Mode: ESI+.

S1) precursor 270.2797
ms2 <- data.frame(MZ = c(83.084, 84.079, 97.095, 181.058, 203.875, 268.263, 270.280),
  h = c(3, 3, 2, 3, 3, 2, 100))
Ion formula probably C17H36NO+. This scan alone may not settle the call. It comes off at 489 s.

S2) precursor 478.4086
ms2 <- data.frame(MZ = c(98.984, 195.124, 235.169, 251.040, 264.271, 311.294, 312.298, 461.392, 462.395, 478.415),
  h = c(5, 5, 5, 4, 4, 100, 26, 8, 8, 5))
Ion formula C26H56NO6+; adduct and structure open. Much of the strong signal is not assigned to this ion. It comes off at 491 s.

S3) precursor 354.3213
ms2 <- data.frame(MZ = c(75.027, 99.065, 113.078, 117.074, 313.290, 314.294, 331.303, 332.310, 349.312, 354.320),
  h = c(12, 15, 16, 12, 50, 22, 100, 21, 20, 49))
Unassigned. It comes off at 497 s.

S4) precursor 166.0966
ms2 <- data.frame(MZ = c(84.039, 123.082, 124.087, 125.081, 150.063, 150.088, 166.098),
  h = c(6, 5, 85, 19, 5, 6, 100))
Likely formula C8H11N3O ([M+H]+, ion C8H12N3O+). This scan alone may not settle the call. Estimated probability 0.86. It comes off at 497 s.
Assigned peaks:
- 166.098 C8H12N3O+ (precursor)
- 124.087 C6H10N3+ (loss of C2H2O)

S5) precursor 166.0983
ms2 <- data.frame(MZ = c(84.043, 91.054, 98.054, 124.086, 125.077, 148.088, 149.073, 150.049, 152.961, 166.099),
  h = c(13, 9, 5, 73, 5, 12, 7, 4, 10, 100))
Neutral losses: H2O to 148.088. Low-mass fragments fit 91.054 C7H7+. It comes off at 500 s.

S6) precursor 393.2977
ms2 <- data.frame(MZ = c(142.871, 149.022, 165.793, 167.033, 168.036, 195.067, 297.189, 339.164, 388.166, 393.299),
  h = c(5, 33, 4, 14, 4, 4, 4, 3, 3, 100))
Ion formula probably C24H41O4+. This scan alone may not settle the call. It comes off at 502 s.

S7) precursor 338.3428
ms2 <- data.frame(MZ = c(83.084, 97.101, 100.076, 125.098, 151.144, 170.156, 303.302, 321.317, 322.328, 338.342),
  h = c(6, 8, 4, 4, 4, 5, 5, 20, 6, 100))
Ion formula probably C22H44NO+. It comes off at 504 s.

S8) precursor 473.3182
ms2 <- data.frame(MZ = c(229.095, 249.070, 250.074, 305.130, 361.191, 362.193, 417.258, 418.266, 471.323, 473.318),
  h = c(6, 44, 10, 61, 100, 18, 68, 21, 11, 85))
Likely formula C29H45O3P ([M+H]+, ion C29H46O3P+). It comes off at 504 s.

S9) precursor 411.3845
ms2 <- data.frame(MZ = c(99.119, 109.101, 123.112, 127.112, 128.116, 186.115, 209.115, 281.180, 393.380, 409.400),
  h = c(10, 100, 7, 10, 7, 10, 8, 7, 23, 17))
Ion formula C26H51O3+; adduct and structure open. This scan alone may not settle the call. Estimated probability 0.94. It comes off at 505 s.
Possible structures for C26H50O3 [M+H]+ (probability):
- 4-(oxolan-2-yl)butan-2-yl octadecanoate, CCCCCCCCCCCCCCCCCC(=O)OC(C)CCC1CCCO1, p=10%
- octyl (Z,12R)-12-hydroxyoctadec-9-enoate, CCCCCCCCOC(=O)CCCCCCCC=CCC(O)CCCCCC, p=3%
- none of these, p=87%
Assigned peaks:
- 127.112 C8H15O+
- 109.101 C8H13+

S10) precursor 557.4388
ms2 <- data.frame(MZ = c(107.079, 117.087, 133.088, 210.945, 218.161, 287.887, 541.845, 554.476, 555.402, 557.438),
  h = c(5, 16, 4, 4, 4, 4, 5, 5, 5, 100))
Ion formula probably C30H62NaO7+. This ion alone may not settle the call. It comes off at 511 s.

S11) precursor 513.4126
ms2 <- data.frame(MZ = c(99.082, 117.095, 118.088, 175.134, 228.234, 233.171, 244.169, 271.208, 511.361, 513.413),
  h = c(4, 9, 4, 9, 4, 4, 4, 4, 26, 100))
Ion formula probably C28H58NaO6+. This ion alone may not settle the call. It comes off at 512 s.

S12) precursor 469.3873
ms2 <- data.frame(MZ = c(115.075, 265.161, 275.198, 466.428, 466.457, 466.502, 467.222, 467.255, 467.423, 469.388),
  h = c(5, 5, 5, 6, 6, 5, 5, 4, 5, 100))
Ion formula probably C26H54NaO5+. This ion alone may not settle the call. It comes off at 514 s.

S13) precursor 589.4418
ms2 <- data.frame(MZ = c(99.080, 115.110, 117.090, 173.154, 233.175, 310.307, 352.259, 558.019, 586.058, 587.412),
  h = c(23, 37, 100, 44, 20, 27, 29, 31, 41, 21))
Ion formula probably C36H61O6+. This scan alone may not settle the call. It comes off at 519 s.

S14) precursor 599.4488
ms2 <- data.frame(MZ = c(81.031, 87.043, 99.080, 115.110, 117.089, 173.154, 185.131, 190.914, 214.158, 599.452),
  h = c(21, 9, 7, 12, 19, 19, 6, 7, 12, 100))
Ion formula probably C32H64NaO8+. This ion alone may not settle the call. It comes off at 520 s.

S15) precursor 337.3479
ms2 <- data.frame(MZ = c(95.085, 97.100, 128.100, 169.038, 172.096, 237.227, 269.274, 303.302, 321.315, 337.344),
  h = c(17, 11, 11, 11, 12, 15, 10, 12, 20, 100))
Ion formula probably C23H45O+. This scan alone may not settle the call. It comes off at 521 s.

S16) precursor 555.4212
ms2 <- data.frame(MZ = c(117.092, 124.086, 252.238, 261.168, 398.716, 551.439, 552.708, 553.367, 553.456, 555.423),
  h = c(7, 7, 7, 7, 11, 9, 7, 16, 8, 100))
Ion formula probably C30H60NaO7+. This scan alone may not settle the call. It comes off at 522 s.

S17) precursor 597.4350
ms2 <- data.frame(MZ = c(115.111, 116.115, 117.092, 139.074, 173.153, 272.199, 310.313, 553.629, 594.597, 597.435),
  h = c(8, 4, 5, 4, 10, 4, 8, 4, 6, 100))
Ion formula probably C32H62NaO8+. This ion alone may not settle the call. It comes off at 522 s.

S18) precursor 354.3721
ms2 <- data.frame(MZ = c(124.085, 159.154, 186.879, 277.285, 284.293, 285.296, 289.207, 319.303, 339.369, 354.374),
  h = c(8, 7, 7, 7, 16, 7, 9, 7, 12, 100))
Ion formula probably C23H48NO+. This scan alone may not settle the call. It comes off at 522 s.

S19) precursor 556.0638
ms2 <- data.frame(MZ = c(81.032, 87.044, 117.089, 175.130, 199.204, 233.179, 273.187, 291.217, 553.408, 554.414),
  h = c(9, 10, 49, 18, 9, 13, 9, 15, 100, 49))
Low-mass fragments fit 87.044 C4H7O2+. It comes off at 527 s.

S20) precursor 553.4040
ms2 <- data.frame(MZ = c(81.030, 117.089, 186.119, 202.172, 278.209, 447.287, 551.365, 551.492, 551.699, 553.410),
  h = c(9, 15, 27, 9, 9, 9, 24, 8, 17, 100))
Ion formula probably C30H58NaO7+. This scan alone may not settle the call. It comes off at 527 s.

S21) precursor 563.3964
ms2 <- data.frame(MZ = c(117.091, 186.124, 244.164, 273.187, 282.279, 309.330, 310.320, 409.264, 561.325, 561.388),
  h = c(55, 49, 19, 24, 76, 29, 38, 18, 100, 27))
Ion formula probably C33H55O7+. This scan alone may not settle the call. Much of the strong signal is not assigned to this ion. It comes off at 531 s.

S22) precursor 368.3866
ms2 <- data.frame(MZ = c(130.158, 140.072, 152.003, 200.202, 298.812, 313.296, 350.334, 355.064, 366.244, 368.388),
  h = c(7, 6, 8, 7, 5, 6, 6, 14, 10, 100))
Ion formula probably C24H50NO+. This scan alone may not settle the call. It comes off at 534 s.

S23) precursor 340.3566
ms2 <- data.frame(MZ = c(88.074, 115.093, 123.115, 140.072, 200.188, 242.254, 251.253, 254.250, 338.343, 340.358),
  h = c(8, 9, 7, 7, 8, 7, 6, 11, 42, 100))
Ion formula C22H46NO+; adduct and structure open. This scan alone may not settle the call. It comes off at 536 s.

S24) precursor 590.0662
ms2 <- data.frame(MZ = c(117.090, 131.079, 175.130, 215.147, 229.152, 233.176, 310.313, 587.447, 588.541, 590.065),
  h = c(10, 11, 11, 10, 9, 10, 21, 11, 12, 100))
Likely inorganic or metal-containing ion. This scan alone may not settle the call. Estimated probability 0.78. It comes off at 538 s.

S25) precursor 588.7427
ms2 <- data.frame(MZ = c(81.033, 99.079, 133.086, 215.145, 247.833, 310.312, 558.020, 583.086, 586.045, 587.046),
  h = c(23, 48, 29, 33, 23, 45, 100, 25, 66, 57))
Low-mass fragments fit 133.086 C6H13O3+. Commonly read as 133.086 (polyethylene glycol unit), though other structures fit. It comes off at 542 s.

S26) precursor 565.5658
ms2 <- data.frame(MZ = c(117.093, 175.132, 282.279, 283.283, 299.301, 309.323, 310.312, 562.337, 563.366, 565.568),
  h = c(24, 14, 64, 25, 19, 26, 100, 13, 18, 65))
Ion formula probably C36H73N2O2+. It comes off at 543 s.

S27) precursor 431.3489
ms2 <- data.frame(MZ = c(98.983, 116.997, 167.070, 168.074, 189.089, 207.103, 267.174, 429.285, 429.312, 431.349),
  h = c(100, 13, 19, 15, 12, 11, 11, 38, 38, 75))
Ion formula probably C28H47O3+. This scan alone may not settle the call. Much of the strong signal is not assigned to this ion. It comes off at 554 s.

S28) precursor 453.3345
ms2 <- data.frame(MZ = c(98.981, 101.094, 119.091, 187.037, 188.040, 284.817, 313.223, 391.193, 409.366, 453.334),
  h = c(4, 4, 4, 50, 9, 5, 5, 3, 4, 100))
Ion formula C30H45O3+; adduct and structure open. This scan alone may not settle the call. It comes off at 555 s.

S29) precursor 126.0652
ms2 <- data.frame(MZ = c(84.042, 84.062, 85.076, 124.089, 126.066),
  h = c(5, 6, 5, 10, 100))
Ion formula probably C5H8N3O+. This scan alone may not settle the call. It comes off at 556 s.

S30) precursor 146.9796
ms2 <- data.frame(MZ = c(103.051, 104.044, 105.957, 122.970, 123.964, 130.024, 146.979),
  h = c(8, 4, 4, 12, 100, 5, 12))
Likely inorganic or metal-containing ion. Estimated probability 0.80. It comes off at 557 s.

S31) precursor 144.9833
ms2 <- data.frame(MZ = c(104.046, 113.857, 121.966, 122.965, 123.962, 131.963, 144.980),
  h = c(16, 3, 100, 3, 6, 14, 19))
Ion formula probably C5H2N2NaS+. This scan alone may not settle the call. Much of the strong signal is not assigned to this ion. It comes off at 562 s.

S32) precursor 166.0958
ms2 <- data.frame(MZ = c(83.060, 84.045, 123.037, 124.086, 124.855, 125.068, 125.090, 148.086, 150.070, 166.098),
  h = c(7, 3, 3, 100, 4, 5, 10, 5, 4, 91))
Neutral losses: C2H2O to 124.086. Low-mass fragments fit 124.086 C6H10N3+, 83.060 C4H7N2+. It comes off at 563 s.

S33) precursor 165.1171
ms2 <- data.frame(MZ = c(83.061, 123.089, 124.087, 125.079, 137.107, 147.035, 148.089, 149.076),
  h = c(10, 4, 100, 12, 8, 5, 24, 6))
No confident match or formula. It comes off at 565 s.

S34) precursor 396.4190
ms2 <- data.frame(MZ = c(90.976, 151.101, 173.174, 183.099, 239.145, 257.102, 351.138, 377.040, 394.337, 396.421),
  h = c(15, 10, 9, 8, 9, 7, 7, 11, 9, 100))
Ion formula probably C26H54NO+. This scan alone may not settle the call. It comes off at 566 s.

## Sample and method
Organism: Homo sapiens
Instrument: maXis impact HD
Method: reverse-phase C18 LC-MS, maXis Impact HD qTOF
Material: stool (fecal swab)
Extract: 90% ethanol-water
Dataset: American Gut Phase 1 - Metabolomics
MassIVE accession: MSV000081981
